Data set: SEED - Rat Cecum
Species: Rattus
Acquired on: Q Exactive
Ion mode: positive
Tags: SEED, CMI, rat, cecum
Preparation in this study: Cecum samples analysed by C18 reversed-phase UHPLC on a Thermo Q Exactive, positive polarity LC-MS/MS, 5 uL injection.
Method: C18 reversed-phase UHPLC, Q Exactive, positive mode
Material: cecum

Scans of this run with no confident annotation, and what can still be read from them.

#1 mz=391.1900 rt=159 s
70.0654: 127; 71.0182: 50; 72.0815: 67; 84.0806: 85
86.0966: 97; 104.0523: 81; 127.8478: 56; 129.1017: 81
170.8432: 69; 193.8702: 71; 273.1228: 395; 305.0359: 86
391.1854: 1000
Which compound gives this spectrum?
By mass alone: 129.1017 C6H13N2O+, 86.0966 C5H12N+, 84.0806 C5H10N+, 70.0654 C4H8N+. Commonly read as 86.0966 (leucine or isoleucine immonium), 84.0806 (lysine or pipecolate immonium), 70.0654 (proline immonium), though other structures fit.

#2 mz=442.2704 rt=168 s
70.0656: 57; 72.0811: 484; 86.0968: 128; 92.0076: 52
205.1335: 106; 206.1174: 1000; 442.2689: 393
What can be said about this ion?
Likely formula C25H35N3O4 ([M+H]+, ion C25H36N3O4+). Estimated probability 0.80.
Possible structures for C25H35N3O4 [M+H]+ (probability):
  NCCCCN(CCCNC(=O)CCc1ccc(O)cc1)C(=O)CCc1ccc(O)cc1 (in silico) 0.09
  O=C(CCc1ccc(O)cc1)NCCCCNCCCNC(=O)CCc1ccc(O)cc1 (in silico) 0.05
  not listed 0.86
Peaks:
  70.0656 C4H8N+
  72.0811 C4H10N+
  86.0968 C5H12N+
  205.1335 C12H17N2O+
  206.1174 C12H16NO2+
  442.2689 C25H36N3O4+ precursor

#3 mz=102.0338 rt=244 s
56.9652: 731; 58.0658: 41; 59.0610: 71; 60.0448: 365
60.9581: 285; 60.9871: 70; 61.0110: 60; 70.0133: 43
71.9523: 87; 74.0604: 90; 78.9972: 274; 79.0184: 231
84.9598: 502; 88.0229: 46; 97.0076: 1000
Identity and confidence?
No annotation.

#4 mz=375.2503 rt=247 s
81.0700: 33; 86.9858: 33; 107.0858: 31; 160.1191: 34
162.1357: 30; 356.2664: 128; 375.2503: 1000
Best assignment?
By mass alone: 107.0858 C8H11+, 81.0700 C6H9+.

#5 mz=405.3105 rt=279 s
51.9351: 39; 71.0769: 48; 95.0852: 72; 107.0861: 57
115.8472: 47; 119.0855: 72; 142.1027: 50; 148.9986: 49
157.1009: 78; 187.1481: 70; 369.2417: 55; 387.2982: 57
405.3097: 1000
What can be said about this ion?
Ion formula probably C24H41N2O3+. Estimated probability 0.83.
Possible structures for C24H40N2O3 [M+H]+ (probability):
  CC12CCC(O)CC1CCC1C2CCC2(C)C(C=CC=NOCCN)CCC12O 0.13
  not listed 0.87
Peaks:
  95.0852 C7H11+
  107.0861 C8H11+
  119.0855 C9H11+
  157.1009 C12H13+
  187.1481 C14H19+
  405.3097 C24H41N2O3+ precursor

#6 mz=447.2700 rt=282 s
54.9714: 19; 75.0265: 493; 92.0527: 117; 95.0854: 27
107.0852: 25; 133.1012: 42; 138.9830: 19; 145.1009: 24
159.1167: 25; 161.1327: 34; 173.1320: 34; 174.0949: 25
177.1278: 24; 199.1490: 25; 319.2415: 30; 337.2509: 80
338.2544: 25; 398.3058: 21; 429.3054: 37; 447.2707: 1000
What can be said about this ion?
By mass alone: 173.1320 C13H17+, 161.1327 C12H17+, 159.1167 C12H15+, 133.1012 C10H13+, 95.0854 C7H11+.

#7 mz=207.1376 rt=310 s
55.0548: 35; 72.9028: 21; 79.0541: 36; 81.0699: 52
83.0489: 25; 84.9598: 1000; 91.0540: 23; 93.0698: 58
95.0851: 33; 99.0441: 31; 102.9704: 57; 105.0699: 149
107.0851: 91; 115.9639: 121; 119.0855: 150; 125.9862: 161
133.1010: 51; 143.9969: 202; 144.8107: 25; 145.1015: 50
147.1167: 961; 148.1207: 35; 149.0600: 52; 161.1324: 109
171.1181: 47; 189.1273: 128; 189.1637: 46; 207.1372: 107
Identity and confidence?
Ion formula C13H19O2+; adduct and structure open. Estimated probability 1.00.
Peaks:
  81.0699 C6H9+
  93.0698 C7H9+
  105.0699 C8H9+
  107.0851 C8H11+
  119.0855 C9H11+ (C4H8O2 lost)
  133.1010 C10H13+ (C3H6O2 lost)
  145.1015 C11H13+ (C2H6O2 lost)
  147.1167 C11H15+ (C2H4O2 lost)
  149.0600 C9H9O2+ (C4H10 lost)
  161.1324 C12H17+ (CH2O2 lost)
  189.1273 C13H17O+ (H2O lost)
  207.1372 C13H19O2+ precursor

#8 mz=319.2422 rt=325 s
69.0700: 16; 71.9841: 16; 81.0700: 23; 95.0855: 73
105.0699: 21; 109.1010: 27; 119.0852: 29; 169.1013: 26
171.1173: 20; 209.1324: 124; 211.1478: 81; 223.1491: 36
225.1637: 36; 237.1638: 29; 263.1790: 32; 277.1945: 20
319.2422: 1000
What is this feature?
Ion formula probably C24H31+. A better scan would help confirm this. Estimated probability 0.85.
Peaks:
  69.0700 C5H9+
  81.0700 C6H9+
  95.0855 C7H11+
  105.0699 C8H9+
  109.1010 C8H13+
  119.0852 C9H11+
  169.1013 C13H13+
  171.1173 C13H15+
  209.1324 C16H17+
  211.1478 C16H19+
  225.1637 C17H21+ (C7H10 lost)
  237.1638 C18H21+ (C6H10 lost)
  263.1790 C20H23+ (C4H8 lost)
  277.1945 C21H25+ (C3H6 lost)
  319.2422 C24H31+ precursor

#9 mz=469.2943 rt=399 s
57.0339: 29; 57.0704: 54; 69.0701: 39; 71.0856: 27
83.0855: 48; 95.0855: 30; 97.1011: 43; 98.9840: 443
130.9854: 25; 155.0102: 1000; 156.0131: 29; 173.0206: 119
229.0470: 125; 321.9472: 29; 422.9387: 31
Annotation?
A weak lead: LPG O-16:1, C22H45O8P, [M+H]+. Estimated probability 0.68.
Peaks:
  57.0704 C4H9+
  83.0855 C6H11+
  97.1011 C7H13+
  98.9840 H4O4P+
  155.0102 C3H8O5P+
  173.0206 C3H10O6P+
  229.0470 C6H14O7P+

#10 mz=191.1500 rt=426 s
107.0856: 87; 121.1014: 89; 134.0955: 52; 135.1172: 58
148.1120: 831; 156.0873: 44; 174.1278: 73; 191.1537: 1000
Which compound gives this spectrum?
Not annotated.

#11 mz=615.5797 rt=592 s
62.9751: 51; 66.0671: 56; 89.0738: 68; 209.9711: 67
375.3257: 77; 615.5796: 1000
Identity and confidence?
Ion formula C38H76N2NaO2+; adduct and structure open. Another ion of the same compound would help confirm this.

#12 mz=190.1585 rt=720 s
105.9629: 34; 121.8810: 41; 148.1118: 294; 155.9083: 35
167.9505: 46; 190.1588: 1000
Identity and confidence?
Likely formula C13H19N ([M+H]+, ion C13H20N+). Estimated probability 0.71.
Peaks:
  148.1118 C10H14N+ (C3H6 lost)
  190.1588 C13H20N+ precursor
